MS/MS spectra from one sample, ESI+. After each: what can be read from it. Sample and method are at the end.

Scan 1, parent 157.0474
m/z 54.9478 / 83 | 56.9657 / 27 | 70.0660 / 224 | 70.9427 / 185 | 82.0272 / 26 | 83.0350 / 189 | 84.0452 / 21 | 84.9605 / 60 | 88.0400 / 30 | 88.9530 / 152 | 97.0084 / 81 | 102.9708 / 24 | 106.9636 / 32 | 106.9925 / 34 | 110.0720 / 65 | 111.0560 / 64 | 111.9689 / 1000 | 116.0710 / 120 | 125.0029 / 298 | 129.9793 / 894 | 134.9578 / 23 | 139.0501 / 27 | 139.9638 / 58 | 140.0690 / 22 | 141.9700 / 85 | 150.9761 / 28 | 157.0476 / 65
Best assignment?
Fragments with one fitting formula: 111.0560 C5H7N2O+. It comes off at 1.5 min.

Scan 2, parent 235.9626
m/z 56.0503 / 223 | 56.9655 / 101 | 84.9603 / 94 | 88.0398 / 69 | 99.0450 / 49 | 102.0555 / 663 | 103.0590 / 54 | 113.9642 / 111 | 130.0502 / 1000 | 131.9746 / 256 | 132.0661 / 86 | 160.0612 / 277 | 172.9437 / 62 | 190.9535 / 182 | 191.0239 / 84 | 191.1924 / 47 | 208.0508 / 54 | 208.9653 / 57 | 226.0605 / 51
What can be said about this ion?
Unassigned. It comes off at 1.5 min.

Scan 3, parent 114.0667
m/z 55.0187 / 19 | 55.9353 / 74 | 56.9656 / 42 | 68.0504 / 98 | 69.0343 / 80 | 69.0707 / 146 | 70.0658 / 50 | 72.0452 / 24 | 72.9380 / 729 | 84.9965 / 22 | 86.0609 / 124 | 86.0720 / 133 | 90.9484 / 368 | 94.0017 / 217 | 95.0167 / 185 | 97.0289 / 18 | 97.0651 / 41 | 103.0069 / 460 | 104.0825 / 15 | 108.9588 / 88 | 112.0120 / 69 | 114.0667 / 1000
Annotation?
Ion formula probably C4H8N3O+. The call may need more than this one scan. Some main peaks are unassigned, so the spectrum may be mixed. It comes off at 1.5 min.

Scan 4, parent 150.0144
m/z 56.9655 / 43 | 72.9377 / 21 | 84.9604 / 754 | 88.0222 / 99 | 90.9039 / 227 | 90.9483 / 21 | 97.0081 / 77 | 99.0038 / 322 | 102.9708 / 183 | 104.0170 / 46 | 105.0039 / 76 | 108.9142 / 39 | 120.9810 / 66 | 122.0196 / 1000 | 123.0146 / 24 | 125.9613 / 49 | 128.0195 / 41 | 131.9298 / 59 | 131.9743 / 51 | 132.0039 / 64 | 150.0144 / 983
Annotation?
Likely inorganic or metal-containing ion. Confidence 0.80. It comes off at 1.5 min.

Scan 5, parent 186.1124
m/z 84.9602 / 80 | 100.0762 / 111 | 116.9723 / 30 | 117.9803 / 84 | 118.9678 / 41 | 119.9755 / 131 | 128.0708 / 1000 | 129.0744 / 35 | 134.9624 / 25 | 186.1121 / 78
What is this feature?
Ion formula probably C9H16NO3+. The call may need more than this one scan. Confidence 0.79. It comes off at 1.5 min.
Peak formulas, by exact mass: 186.1121 precursor; 128.0708 C6H10NO2+ (C3H6O lost); 100.0762 C5H10NO+ (C4H6O2 lost)
Chance of each structure for C9H15NO3 [M+H]+: CC(=O)CCN1CCCC1C(=O)O (in silico), p=0.13; something else, p=0.87

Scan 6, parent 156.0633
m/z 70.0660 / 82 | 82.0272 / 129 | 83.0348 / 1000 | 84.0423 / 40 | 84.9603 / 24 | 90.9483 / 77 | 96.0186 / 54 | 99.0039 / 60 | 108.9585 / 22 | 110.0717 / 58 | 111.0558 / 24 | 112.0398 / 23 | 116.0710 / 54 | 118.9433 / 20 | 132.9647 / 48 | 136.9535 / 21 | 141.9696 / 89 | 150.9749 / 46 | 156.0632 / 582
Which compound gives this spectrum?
Ion formula probably C5H11NNaO3+. Confidence 0.64. It comes off at 1.5 min.
Peak formulas, by exact mass: 156.0632 precursor; 116.0710 C5H10NO2+ (HNaO lost); 82.0272 C2H5NNaO+ (C3H6O2 lost); 70.0660 C4H8N+ (CH3NaO3 lost)
Chance of each structure for C5H11NO3 [M+Na]+: 1-hydroxy-N,N-dimethyl-1-oxopropan-2-amine oxide, CC(C(=O)O)[N+](C)(C)[O-] (in silico), p=0.18; something else, p=0.82

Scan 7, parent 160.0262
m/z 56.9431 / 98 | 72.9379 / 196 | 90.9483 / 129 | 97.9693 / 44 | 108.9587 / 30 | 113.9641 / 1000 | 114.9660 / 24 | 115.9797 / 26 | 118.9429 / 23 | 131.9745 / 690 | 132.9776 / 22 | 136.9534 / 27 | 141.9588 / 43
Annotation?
Likely inorganic or metal-containing ion. Confidence 0.80. It comes off at 1.5 min.

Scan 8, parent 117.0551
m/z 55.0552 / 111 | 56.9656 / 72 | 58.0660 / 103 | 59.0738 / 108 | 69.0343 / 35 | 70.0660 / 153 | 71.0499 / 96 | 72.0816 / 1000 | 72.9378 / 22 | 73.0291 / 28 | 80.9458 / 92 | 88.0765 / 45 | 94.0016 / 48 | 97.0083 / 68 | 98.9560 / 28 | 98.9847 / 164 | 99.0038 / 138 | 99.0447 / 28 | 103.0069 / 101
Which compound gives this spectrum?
Fragments with one fitting formula: 71.0499 C4H7O+, 55.0552 C4H7+. It comes off at 1.5 min.

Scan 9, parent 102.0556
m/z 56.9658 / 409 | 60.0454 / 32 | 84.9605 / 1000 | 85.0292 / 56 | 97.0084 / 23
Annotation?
The ion is C4H8NO2+. Some main peaks are unassigned, so the spectrum may be mixed. It comes off at 1.5 min.

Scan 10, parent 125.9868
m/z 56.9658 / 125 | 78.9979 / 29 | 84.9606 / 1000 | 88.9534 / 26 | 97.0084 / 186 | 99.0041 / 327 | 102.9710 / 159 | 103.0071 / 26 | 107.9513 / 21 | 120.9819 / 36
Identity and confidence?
Likely inorganic or metal-containing ion. Confidence 0.80. It comes off at 1.5 min.

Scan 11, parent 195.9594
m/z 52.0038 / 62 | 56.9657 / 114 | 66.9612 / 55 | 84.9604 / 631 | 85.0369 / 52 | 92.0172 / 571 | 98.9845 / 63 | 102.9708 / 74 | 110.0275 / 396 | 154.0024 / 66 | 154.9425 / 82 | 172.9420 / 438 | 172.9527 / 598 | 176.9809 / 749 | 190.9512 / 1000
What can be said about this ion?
Likely inorganic or metal-containing ion. Confidence 0.80. It comes off at 1.6 min.

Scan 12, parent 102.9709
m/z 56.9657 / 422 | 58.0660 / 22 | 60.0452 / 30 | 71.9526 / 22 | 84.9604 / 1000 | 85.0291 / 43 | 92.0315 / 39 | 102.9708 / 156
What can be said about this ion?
Precursor loses H2O to 84.9604, CH2O2 to 56.9657. It comes off at 1.6 min.

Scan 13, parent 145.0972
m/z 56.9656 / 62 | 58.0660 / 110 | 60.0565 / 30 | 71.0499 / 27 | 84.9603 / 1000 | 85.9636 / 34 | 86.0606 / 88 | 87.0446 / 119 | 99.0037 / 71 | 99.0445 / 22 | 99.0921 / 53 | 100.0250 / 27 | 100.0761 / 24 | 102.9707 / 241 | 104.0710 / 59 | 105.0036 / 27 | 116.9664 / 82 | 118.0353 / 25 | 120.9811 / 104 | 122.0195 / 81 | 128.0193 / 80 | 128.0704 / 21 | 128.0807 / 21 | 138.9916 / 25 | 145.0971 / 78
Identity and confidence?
C6H13N2O2+; most likely C6H12N2O2 as [M+H]+. No structure assigned. Some main peaks are unassigned, so the spectrum may be mixed. It comes off at 1.6 min.

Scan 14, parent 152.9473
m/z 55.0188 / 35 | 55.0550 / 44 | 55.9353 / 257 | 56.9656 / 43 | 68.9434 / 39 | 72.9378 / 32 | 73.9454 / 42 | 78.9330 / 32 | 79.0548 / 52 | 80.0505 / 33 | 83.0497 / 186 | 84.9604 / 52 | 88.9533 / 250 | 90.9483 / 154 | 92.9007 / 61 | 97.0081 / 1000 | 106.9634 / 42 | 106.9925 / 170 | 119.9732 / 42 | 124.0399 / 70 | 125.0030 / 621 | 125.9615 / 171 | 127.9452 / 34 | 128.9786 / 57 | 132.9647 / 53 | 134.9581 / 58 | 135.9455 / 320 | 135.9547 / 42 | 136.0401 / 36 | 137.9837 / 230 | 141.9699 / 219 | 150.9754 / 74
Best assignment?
Likely inorganic or metal-containing ion. Confidence 0.80. It comes off at 1.6 min.

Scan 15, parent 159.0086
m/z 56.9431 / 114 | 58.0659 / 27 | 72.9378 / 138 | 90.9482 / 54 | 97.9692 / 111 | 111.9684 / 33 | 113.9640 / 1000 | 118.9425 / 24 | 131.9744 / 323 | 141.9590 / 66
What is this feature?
Likely inorganic or metal-containing ion. Confidence 0.80. It comes off at 1.6 min.

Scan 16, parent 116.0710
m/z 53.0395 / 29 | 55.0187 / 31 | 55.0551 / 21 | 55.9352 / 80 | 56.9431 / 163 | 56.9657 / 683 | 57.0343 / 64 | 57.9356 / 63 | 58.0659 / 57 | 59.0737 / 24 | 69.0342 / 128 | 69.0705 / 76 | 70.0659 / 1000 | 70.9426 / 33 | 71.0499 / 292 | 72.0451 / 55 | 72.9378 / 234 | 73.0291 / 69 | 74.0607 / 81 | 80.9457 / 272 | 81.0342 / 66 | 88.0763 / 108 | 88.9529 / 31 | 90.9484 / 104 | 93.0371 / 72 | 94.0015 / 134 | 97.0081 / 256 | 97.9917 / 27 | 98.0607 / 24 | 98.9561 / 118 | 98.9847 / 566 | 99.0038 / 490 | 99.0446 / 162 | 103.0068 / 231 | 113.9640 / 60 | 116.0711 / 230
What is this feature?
C5H10NO2+; most likely C5H9NO2 as [M+H]+. No structure assigned. Some main peaks are unassigned, so the spectrum may be mixed. It comes off at 1.6 min.

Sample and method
Organism or sample type: Equus caballus
Method: dd-MS2 acquisition
Health: equine metabolic syndrome (EMS treated group)
Material: blood plasma
Project: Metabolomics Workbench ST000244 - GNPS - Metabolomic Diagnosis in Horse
